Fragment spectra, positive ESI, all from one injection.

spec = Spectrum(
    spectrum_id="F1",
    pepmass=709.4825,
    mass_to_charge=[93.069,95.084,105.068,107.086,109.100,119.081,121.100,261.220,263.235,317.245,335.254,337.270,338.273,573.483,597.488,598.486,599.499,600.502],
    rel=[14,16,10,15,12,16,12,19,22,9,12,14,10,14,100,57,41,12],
    ann=["C7H9+","C7H11+","C8H9+","C8H11+","C8H13+","","C9H13+","C18H29O+","C18H31O+","C21H33O2+","C21H35O3+","C21H37O3+","","","C39H65O4+","","",""]
)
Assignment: Tentatively CCC=CCC=CCC=CCCCCCCCC(=O)OC(COC(=O)CCCCCCCC=CCC=CCCCCC)COP(=O)(O)OC or a related isomer (C40H69O8P, [M+H]+). Observed at 407 s.
Ranked candidates for C40H69O8P [M+H]+: 58% CCC=CCC=CCC=CCCCCCCCC(=O)OC(COC(=O)CCCCCCCC=CCC=CCCCCC)COP(=O)(O)OC | 42% other

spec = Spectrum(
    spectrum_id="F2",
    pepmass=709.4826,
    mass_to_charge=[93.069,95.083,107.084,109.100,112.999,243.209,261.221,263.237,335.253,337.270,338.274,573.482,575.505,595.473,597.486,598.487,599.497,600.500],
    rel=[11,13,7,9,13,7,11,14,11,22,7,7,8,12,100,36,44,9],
    ann=["C7H9+","","C8H11+","C8H13+","CH6O4P+","C18H27+","C18H29O+","C18H31O+","","C21H37O3+","","","C37H67O4+","","C39H65O4+","","",""]
)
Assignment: Tentatively CCC=CCC=CCC=CCCCCCCCC(=O)OC(COC(=O)CCCCCCCC=CCC=CCCCCC)COP(=O)(O)OC or a related isomer (C40H69O8P, [M+H]+). This scan alone may not settle the call. Observed at 412 s.
Ranked candidates for C40H69O8P [M+H]+: 54% CCC=CCC=CCC=CCCCCCCCC(=O)OC(COC(=O)CCCCCCCC=CCC=CCCCCC)COP(=O)(O)OC | 46% other

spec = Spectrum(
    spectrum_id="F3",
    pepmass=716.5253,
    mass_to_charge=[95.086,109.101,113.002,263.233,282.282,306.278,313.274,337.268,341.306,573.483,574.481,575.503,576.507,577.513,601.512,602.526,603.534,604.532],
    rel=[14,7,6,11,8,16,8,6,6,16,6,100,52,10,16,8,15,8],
    ann=["C7H11+","C8H13+","","C18H31O+","","C20H36NO+","C19H37O3+","","","","C36H64NO4+","C37H67O4+","C33H71NO4P+","","","C35H73NO4P+","","C38H70NO4+"]
)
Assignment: C39H75NO8P+; most likely C39H74NO8P as [M+H]+. No structure assigned. Class: Glycerophospholipids. Observed at 419 s.

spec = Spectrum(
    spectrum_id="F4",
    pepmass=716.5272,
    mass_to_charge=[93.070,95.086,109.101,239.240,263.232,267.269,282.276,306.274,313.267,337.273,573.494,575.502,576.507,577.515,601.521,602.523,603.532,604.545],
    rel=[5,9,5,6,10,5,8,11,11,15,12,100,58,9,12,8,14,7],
    ann=["C7H9+","C7H11+","C8H13+","","","C18H35O+","C18H36NO+","C20H36NO+","","C21H37O3+","","C37H67O4+","C33H71NO4P+","","","C35H73NO4P+","",""]
)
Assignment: C39H75NO8P+; most likely C39H74NO8P as [M+H]+. No structure assigned. Class: Glycerophospholipids. Observed at 422 s.

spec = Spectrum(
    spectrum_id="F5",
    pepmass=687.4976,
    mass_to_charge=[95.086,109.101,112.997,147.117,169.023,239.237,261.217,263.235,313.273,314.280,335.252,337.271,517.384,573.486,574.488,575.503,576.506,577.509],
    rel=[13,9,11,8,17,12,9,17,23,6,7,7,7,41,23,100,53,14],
    ann=["C7H11+","C8H13+","","C11H15+","","C16H31O+","","C18H31O+","C19H37O3+","","","C21H37O3+","","C37H65O4+","","C37H67O4+","",""]
)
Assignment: Tentatively CCCCCC=CCC=CCCCCCCCC(=O)OC(COC(=O)CCCCCCCCCCCCCCC)COP(=O)(O)OC or a related isomer (C38H71O8P, [M+H]+). Class: Glycerophospholipids. Observed at 422 s.
Ranked candidates for C38H71O8P [M+H]+: 60% CCCCCC=CCC=CCCCCCCCC(=O)OC(COC(=O)CCCCCCCCCCCCCCC)COP(=O)(O)OC | 4% CCCCCC=CCC=CCCCCCCCC(=O)OCC(COP(=O)(O)OC)OC(=O)CCCCCCCCCCCCCCC (in silico) | 36% other

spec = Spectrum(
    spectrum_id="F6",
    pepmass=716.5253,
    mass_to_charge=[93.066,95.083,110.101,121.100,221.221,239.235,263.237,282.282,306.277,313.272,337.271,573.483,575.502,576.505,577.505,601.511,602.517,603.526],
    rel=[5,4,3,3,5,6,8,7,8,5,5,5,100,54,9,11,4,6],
    ann=["","","","","","C16H31O+","C18H31O+","","C20H36NO+","C19H37O3+","C21H37O3+","","C37H67O4+","C33H71NO4P+","","","",""]
)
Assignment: C39H75NO8P+; most likely C39H74NO8P as [M+H]+. No structure assigned. Class: Glycerophospholipids. Observed at 425 s.

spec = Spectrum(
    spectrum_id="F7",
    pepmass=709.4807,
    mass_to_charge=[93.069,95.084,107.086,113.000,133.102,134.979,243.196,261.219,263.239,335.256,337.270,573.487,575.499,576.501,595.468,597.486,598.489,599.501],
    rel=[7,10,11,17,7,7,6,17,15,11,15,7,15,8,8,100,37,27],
    ann=["C7H9+","C7H11+","C8H11+","CH6O4P+","C10H13+","","C14H27O3+","C18H29O+","","C21H35O3+","C21H37O3+","C37H65O4+","","","","C39H65O4+","","C39H67O4+"]
)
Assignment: C40H70O8P+; most likely C40H69O8P as [M+H]+. No structure assigned. Observed at 432 s.
Ranked candidates for C40H69O8P [M+H]+: 23% CCC=CCC=CCC=CCCCCCCCC(=O)OC(COC(=O)CCCCCCCC=CCC=CCCCCC)COP(=O)(O)OC | 9% CCC=CCC=CCC=CCCCCCCCCCC(=O)OC(COC(=O)CCCCCCCC=CCC=CCCC)COP(=O)(O)OC | 6% CCC=CCC=CCC=CCCCCCC(=O)OC(COC(=O)CCCCCCCCCC=CCC=CCCCCC)COP(=O)(O)OC | 5% CCC=CCC=CCC=CCC=CCCCCC(=O)OC(COC(=O)CCCCCCCC=CCCCCCCCC)COP(=O)(O)OC | 5% CCC=CCC=CCC=CCC=CCCCCCCCCC(=O)OC(COC(=O)CCCCCCCC=CCCCC)COP(=O)(O)OC | 52% other

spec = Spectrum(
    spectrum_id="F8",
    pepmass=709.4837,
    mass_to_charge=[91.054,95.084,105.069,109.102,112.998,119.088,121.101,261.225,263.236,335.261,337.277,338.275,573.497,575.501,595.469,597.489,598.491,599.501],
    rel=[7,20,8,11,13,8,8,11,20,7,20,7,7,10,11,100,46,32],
    ann=["C7H7+","C7H11+","C8H9+","C8H13+","CH6O4P+","","C9H13+","","C18H31O+","","","","","C37H67O4+","","C39H65O4+","","C39H67O4+"]
)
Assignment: Tentatively CCC=CCC=CCC=CCCCCCCCC(=O)OC(COC(=O)CCCCCCCC=CCC=CCCCCC)COP(=O)(O)OC or a related isomer (C40H69O8P, [M+H]+). This scan alone may not settle the call. Observed at 434 s.
Ranked candidates for C40H69O8P [M+H]+: 59% CCC=CCC=CCC=CCCCCCCCC(=O)OC(COC(=O)CCCCCCCC=CCC=CCCCCC)COP(=O)(O)OC | 41% other

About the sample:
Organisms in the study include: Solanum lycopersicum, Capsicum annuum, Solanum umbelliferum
Instrument: micrOTOF-Q II
Preparation in this study: Tissue extracted in 2:2:1 ethyl acetate:methanol:water with bead beating, dried, resuspended in 9:1 methanol:water; Agilent 1290 UHPLC, C18 Kinetex column, Bruker QTOF ESI positive, DDA.
Run details: material: leaf; extract: ethyl acetate:methanol:water 2:2:1
Title: 3D Nightshades MTQ
